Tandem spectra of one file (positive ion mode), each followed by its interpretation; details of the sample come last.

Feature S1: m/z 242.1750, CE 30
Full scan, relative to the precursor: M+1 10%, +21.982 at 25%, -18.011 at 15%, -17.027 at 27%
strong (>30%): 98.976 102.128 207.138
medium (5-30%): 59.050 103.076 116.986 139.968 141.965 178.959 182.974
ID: The ion is C13H24NO3+. Some main peaks are unassigned, so the spectrum may be mixed. Retention 11.2 min.

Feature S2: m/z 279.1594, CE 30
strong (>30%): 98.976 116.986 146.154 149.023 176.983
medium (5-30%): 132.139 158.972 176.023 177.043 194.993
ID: The ion is C16H23O4+. Some main peaks are unassigned, so the spectrum may be mixed. The spectrum may be mixed. Retention 9.6 min.

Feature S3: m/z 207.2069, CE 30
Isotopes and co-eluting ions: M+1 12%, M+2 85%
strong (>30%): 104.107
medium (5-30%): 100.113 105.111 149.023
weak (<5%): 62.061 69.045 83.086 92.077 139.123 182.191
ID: Possibly a dimer of the ion at 104.107. By mass alone: 104.107 C5H14NO+. Possible markers: 104.107 (choline). No confident formula. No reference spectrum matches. Retention 8.1 min.

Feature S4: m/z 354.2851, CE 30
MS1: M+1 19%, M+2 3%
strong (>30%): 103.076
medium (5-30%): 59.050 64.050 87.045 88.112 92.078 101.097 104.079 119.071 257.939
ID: Ion C17H40NO6+, likely [M+NH4]+ of C17H36O6; structure open. Class: Organooxygen compounds. Retention 8.8 min.
Ranked candidates for C17H36O6 [M+NH4]+: 0.39 CCCCOCCOCCOCOCCOCCOCCCC | 0.61 none of these
Peak formulas, by exact mass: 59.050 C3H7O+ | 87.045 C4H7O2+ | 101.097 C6H13O+ | 103.076 C5H11O2+ | 119.071 C5H11O3+

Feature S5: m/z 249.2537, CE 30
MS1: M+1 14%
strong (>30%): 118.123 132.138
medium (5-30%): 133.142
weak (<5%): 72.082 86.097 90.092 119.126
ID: By mass alone: 132.138 C7H18NO+, 118.123 C6H16NO+. No confident formula. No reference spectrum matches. Retention 9.5 min.

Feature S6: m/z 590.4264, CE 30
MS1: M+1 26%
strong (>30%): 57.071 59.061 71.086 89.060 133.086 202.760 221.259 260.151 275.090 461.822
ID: Tentative composition C31H60NO9+. Retention 10.9 min.

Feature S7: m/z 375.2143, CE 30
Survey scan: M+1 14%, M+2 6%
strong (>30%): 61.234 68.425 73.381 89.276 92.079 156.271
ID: The ion is C17H36KO6+. Another ion of the same compound would help confirm this. Some main peaks are unassigned, so the spectrum may be mixed. Retention 12.0 min.

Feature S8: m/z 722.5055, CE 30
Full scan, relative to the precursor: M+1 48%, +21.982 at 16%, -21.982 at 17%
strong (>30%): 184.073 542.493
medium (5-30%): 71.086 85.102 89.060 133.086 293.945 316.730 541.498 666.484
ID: By mass alone: 89.060 C4H9O2+, 71.086 C5H11+. Possible markers: 89.060 (polyethylene glycol unit). No confident formula. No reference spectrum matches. Retention 9.6 min.

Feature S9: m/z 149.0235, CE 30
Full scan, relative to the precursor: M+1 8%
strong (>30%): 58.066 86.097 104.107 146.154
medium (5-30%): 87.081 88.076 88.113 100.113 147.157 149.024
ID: No confident formula. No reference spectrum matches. Retention 8.0 min.

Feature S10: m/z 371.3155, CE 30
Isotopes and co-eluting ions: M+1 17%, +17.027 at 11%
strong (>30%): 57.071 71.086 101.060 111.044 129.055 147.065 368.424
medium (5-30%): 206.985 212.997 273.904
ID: [M+H]+ of C22H42O4; probably Di(2-ethylhexyl) adipate, CCCCC(CC)COC(=O)CCCCC(=O)OCC(CC)CCCC or a near isomer. Class: Fatty Acyls. Retention 11.7 min.
Ranked candidates for C22H42O4 [M+H]+: 0.42 Di(2-ethylhexyl) adipate, CCCCC(CC)COC(=O)CCCCC(=O)OCC(CC)CCCC | 0.58 none of these
Peak formulas, by exact mass: 57.071 C4H9+ | 71.086 C5H11+ | 101.060 C5H9O2+ | 111.044 C6H7O2+ | 129.055 C6H9O3+ | 147.065 C6H11O4+

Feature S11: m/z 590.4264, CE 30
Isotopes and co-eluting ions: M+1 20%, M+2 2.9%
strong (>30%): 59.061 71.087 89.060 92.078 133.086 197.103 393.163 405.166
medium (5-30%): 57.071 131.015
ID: Tentative composition C31H60NO9+. Retention 8.2 min.
Ranked candidates for C31H56O9 [M+NH4]+: 0.29 CCCCCCCCCc1ccc(OCCOCCOCCOCCOCCOCCOCCOCCO)cc1 | 0.71 none of these
Peak formulas, by exact mass: 57.071 C4H9+ | 71.087 C5H11+ | 197.103 C7H17O6+

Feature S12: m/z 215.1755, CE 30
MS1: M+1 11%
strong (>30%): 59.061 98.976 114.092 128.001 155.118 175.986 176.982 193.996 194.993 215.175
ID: Tentative composition C11H23N2O2+. The call may need more than this one scan. Some main peaks are unassigned, so the spectrum may be mixed. Retention 10.4 min.

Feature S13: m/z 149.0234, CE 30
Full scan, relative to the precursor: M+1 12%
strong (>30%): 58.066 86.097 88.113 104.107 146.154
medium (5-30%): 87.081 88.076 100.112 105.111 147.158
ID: No confident formula. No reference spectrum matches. Retention 11.1 min.

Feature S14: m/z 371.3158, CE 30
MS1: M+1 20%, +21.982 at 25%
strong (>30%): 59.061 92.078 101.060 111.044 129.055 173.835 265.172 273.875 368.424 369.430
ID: Tentative composition C22H43O4+. A better scan would help confirm this. Some main peaks are unassigned, so the spectrum may be mixed. Retention 7.4 min.

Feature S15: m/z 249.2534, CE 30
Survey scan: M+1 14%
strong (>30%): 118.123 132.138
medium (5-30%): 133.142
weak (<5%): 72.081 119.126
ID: By mass alone: 132.138 C7H18NO+, 118.123 C6H16NO+. No confident formula. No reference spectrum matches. Retention 12.0 min.

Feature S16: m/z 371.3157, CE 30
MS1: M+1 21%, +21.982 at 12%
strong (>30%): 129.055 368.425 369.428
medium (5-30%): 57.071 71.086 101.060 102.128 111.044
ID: The ion is C22H43O4+. Some main peaks are unassigned, so the spectrum may be mixed. Retention 10.1 min.

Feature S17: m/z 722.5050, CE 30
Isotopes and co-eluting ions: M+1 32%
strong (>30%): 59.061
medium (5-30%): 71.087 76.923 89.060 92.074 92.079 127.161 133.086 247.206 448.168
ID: Tentative composition C37H72NO12+. Some main peaks are unassigned, so the spectrum may be mixed. Retention 11.0 min.

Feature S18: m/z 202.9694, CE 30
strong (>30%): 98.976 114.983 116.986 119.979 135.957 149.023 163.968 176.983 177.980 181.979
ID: Reads as inorganic or metal-containing ion. The spectrum may be mixed. Retention 10.4 min.

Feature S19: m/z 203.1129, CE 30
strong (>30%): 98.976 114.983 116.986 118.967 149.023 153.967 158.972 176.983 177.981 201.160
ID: No confident formula. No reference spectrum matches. The spectrum may be mixed. Retention 7.5 min.

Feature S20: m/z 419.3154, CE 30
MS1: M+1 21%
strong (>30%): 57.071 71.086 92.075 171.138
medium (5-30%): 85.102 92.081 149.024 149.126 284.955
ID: Tentative composition C26H43O4+. The call may need more than this one scan. Retention 11.9 min.
Ranked candidates for C26H42O4 [M+H]+: 0.18 Diisononyl phthalate, CC(C)CCCCCCOC(=O)c1ccccc1C(=O)OCCCCCCC(C)C | 0.10 Octyl decyl phthalate, CCCCCCCCCCOC(=O)c1ccccc1C(=O)OCCCCCCCC | 0.08 Maxacalcitol, C=C1C(=CC=C2CCCC3(C)C2CCC3C(C)OCCC(C)(C)O)CC(O)CC1O | 0.05 Dinonyl phthalate, CCCCCCCCCOC(=O)c1ccccc1C(=O)OCCCCCCCCC | 0.59 none of these
Peak formulas, by exact mass: 57.071 C4H9+ | 71.086 C5H11+ | 85.102 C6H13+ | 149.024 C8H5O3+ | 171.138 C10H19O2+

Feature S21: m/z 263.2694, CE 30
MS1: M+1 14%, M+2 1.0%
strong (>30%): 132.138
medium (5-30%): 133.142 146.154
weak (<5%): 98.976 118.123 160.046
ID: Ion C14H35N2O2+, likely [2M+H]+ of C7H17NO; structure open. Class: Organonitrogen compounds. Another ion of the same compound would help confirm this. Retention 9.5 min.
Peak formulas, by exact mass: 132.138 C7H18NO+ | 146.154 C8H20NO+

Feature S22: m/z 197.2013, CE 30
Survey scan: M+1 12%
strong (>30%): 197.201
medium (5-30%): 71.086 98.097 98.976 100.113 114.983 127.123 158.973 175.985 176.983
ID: Tentative composition C12H25N2+. The call may need more than this one scan. Retention 8.2 min.

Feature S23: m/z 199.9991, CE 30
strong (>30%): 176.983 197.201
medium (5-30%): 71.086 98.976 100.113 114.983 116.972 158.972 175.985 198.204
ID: No confident formula. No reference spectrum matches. The spectrum may be mixed. Retention 10.2 min.

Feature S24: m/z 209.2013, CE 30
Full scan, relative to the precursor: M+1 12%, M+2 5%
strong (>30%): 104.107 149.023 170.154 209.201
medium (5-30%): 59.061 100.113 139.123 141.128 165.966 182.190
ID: Tentative composition C13H25N2+. The call may need more than this one scan. Some main peaks are unassigned, so the spectrum may be mixed. Retention 10.4 min.

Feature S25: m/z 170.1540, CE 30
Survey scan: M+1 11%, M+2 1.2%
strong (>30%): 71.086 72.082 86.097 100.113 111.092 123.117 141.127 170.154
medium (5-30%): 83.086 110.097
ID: Ion C10H20NO+, likely [M+H]+ of C10H19NO; structure open. Retention 9.6 min.
Peak formulas, by exact mass: 71.086 C5H11+ (C5H9NO lost) | 72.082 C4H10N+ (C6H10O lost) | 83.086 C6H11+ (C4H9NO lost) | 86.097 C5H12N+ (C5H8O lost) | 100.113 C6H14N+ (C4H6O lost) | 110.097 C7H12N+ (C3H8O lost) | 123.117 C9H15+ (CH5NO lost) | 141.127 C9H17O+ (CH3N lost) | 170.154 C10H20NO+ precursor

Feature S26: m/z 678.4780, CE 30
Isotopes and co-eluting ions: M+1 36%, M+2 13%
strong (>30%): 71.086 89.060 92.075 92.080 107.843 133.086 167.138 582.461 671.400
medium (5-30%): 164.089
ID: Tentative composition C35H68NO11+. A better scan would help confirm this. Retention 12.0 min.

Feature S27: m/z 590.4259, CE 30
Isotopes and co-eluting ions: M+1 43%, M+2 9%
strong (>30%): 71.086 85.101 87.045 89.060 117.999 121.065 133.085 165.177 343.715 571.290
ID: [M+NH4]+ of C31H56O9, probably CCCCCCCCCc1ccc(OCCOCCOCCOCCOCCOCCOCCOCCO)cc1. Retention 12.0 min.

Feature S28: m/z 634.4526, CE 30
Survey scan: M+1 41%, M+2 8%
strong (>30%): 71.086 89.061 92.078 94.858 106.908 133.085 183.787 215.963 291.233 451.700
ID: Tentatively Nonoxynol-9, CCCCCCCCCc1ccc(OCCOCCOCCOCCOCCOCCOCCOCCOCCO)cc1 (C33H60O10, [M+NH4]+). Some main peaks are unassigned, so the spectrum may be mixed. Retention 8.8 min.

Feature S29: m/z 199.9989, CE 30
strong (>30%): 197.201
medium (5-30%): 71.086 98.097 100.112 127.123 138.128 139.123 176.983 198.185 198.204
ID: No confident formula. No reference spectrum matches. The spectrum may be mixed. Retention 11.8 min.

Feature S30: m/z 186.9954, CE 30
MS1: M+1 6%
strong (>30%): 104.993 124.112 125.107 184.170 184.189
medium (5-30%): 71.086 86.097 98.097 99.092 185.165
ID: No confident formula. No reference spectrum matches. Retention 10.4 min.

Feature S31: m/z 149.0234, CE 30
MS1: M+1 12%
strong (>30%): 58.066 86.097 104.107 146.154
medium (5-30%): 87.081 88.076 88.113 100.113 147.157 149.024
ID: No confident formula. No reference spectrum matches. Retention 9.5 min.

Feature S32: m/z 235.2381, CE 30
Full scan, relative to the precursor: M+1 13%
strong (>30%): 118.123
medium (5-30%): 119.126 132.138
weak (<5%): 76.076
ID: Tentative composition C12H31N2O2+. The call may need more than this one scan. Retention 8.8 min.
Peak formulas, by exact mass: 118.123 C6H16NO+ | 132.138 C7H18NO+

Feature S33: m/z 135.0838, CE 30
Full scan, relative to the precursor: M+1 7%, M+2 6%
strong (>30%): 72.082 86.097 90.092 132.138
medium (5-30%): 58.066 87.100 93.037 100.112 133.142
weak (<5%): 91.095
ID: Precursor loses C3H6 to 93.037. By mass alone: 72.082 C4H10N+. No confident formula. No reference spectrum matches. Retention 10.3 min.

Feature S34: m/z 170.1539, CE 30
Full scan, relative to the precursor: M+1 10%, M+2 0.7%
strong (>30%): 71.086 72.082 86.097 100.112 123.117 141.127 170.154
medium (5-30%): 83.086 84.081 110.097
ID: Ion C10H20NO+, likely [M+H]+ of C10H19NO; structure open. Retention 12.4 min.
Peak formulas, by exact mass: 71.086 C5H11+ (C5H9NO lost) | 72.082 C4H10N+ (C6H10O lost) | 83.086 C6H11+ (C4H9NO lost) | 84.081 C5H10N+ (C5H10O lost) | 86.097 C5H12N+ (C5H8O lost) | 100.112 C6H14N+ (C4H6O lost) | 110.097 C7H12N+ (C3H8O lost) | 123.117 C9H15+ (CH5NO lost) | 141.127 C9H17O+ (CH3N lost) | 170.154 C10H20NO+ precursor

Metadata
Sample origin: Homo sapiens
Acquired on: Thermo Q Exactive Orbitrap
Run details: material: cultured cells; strain: mobilized peripheral blood CD34+ cells; group: mPB-CD34+; chromatography: Reversed phase; ACQUITY UPLC HSS T3 (150 x 2.1mm,1.8um)
Project: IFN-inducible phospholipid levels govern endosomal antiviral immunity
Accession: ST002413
